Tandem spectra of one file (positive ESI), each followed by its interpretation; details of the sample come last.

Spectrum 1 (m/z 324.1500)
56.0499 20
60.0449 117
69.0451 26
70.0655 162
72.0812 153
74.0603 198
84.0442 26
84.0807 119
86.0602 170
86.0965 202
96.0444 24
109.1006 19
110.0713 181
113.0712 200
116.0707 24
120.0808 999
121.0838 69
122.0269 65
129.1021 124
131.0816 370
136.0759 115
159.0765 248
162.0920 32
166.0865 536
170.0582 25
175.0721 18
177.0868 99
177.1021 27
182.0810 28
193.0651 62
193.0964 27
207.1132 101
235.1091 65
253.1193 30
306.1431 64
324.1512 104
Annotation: Small ions: 159.0765 C6H11N2O3+, 131.0816 C5H11N2O2+, 120.0808 C8H10N+, 113.0712 C5H9N2O+, 86.0965 C5H12N+, 86.0602 C4H8NO+, 84.0807 C5H10N+, 74.0603 C3H8NO+, 72.0812 C4H10N+, 70.0655 C4H8N+, 60.0449 C2H6NO+. No confident formula. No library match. Retention time: 1.3 min.

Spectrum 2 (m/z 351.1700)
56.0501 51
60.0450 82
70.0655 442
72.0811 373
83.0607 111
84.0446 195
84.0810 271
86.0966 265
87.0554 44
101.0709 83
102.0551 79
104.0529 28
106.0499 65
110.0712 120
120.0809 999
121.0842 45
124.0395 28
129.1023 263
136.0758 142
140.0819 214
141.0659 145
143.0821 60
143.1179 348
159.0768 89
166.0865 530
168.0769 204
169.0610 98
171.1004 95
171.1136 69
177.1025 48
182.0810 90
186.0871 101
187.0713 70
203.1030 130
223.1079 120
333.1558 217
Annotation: Small ions: 169.0610 C7H9N2O3+, 141.0659 C6H9N2O2+, 120.0809 C8H10N+, 110.0712 C5H8N3+, 106.0499 C3H8NO3+, 102.0551 C4H8NO2+, 101.0709 C4H9N2O+, 86.0966 C5H12N+, 84.0810 C5H10N+, 84.0446 C4H6NO+, 83.0607 C4H7N2+, 72.0811 C4H10N+, 70.0655 C4H8N+, 60.0450 C2H6NO+, 56.0501 C3H6N+. Candidate ion formulas, none certain: C13H27N4O5S+, score 0.31. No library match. Retention time: 1.4 min.

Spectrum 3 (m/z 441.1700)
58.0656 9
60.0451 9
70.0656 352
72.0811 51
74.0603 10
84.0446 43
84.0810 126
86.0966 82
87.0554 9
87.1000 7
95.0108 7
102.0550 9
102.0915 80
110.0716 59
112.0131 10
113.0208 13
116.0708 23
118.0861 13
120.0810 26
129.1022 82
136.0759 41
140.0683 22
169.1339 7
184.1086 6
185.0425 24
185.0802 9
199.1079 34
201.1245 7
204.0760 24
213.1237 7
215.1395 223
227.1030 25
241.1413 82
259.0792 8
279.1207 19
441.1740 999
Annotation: Small ions: 120.0810 C8H10N+, 116.0708 C5H10NO2+, 86.0966 C5H12N+, 84.0810 C5H10N+, 84.0446 C4H6NO+, 72.0811 C4H10N+, 70.0656 C4H8N+. No confident formula. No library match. Retention time: 1.6 min.

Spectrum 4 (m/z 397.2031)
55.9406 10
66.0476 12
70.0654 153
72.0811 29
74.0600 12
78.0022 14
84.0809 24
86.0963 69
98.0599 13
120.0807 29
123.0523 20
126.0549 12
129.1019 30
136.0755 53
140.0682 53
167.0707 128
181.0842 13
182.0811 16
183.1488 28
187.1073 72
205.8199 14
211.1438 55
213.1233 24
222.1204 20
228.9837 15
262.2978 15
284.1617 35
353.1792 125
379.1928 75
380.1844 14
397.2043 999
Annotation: Mass differences fit H2O to 379.1928. Small ions: 120.0807 C8H10N+, 86.0963 C5H12N+, 84.0809 C5H10N+, 74.0600 C3H8NO+, 72.0811 C4H10N+, 70.0654 C4H8N+. No confident formula. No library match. Retention time: 1.2 min.

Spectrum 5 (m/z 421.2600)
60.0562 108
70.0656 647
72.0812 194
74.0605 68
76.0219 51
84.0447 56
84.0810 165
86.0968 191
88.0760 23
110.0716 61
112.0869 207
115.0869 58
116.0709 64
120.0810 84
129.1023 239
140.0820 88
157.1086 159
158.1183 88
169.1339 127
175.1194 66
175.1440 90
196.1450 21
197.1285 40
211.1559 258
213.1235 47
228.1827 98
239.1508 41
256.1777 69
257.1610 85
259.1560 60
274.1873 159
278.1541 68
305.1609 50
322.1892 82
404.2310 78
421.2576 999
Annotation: Small ions: 169.1339 C9H17N2O+, 158.1183 C8H16NO2+, 120.0810 C8H10N+, 116.0709 C5H10NO2+, 115.0869 C5H11N2O+, 86.0968 C5H12N+, 84.0810 C5H10N+, 84.0447 C4H6NO+, 74.0605 C3H8NO+, 72.0812 C4H10N+, 70.0656 C4H8N+. No confident formula. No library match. Retention time: 1.5 min.

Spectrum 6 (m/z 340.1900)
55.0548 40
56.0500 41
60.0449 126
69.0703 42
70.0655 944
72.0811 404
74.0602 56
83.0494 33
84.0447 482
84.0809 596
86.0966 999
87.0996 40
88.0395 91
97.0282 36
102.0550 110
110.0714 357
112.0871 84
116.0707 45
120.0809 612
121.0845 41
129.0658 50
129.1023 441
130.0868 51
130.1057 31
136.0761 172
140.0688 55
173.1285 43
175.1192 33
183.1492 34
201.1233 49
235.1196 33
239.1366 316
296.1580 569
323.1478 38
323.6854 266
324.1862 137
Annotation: Small ions: 136.0761 C8H10NO+, 130.0868 C6H12NO2+, 120.0809 C8H10N+, 102.0550 C4H8NO2+, 88.0395 C3H6NO2+, 86.0966 C5H12N+, 84.0809 C5H10N+, 84.0447 C4H6NO+, 74.0602 C3H8NO+, 72.0811 C4H10N+, 70.0655 C4H8N+, 60.0449 C2H6NO+. No confident formula. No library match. Retention time: 1.6 min.

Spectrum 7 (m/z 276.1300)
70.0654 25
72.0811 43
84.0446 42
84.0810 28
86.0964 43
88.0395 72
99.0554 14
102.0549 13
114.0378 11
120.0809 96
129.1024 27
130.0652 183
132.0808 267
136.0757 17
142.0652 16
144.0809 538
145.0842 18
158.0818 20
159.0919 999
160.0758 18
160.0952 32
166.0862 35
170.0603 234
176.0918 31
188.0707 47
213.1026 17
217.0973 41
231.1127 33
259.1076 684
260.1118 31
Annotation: Small ions: 132.0808 C9H10N+, 120.0809 C8H10N+. No confident formula. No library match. Retention time: 1.4 min.

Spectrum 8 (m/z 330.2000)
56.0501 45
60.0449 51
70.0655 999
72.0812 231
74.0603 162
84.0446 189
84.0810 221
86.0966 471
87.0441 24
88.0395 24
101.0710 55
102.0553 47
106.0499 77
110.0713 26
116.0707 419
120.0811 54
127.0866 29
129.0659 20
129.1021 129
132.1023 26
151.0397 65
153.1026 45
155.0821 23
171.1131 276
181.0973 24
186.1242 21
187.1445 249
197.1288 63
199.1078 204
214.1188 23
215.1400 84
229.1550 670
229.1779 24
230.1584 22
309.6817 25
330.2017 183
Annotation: Best ion formula, uncertain: C15H28N3O5+. Retention time: 1.4 min.
Fragment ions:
330.2017 = precursor
229.1550 = C11H21N2O3+ loss of C4H7NO2
215.1400 = C10H19N2O3+ loss of C5H9NO2
199.1078 = C9H15N2O3+ loss of C6H13NO2
197.1288 = C10H17N2O2+ loss of C5H11NO3
187.1445 = C9H19N2O2+ loss of C6H9NO3
171.1131 = C8H15N2O2+ loss of C7H13NO3
153.1026 = C8H13N2O+ loss of C7H15NO4
151.0397 = C8H7O3+ loss of C7H21N3O2
129.1021 = C6H13N2O+
120.0811 = C8H10N+
116.0707 = C5H10NO2+
106.0499 = C3H8NO3+
102.0553 = C4H8NO2+
101.0710 = C4H9N2O+
86.0966 = C5H12N+
84.0810 = C5H10N+
84.0446 = C4H6NO+
74.0603 = C3H8NO+
72.0812 = C4H10N+
70.0655 = C4H8N+
60.0449 = C2H6NO+
56.0501 = C3H6N+

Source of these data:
Organism or sample type: Homo sapiens
MS platform: Q Exactive
Sample: clinical group: healthy; extract: ethanol-water (9:1); material: vagina; method: C18 positive ESI, Q Exactive
Title: Amerindians UrbanizationGradient
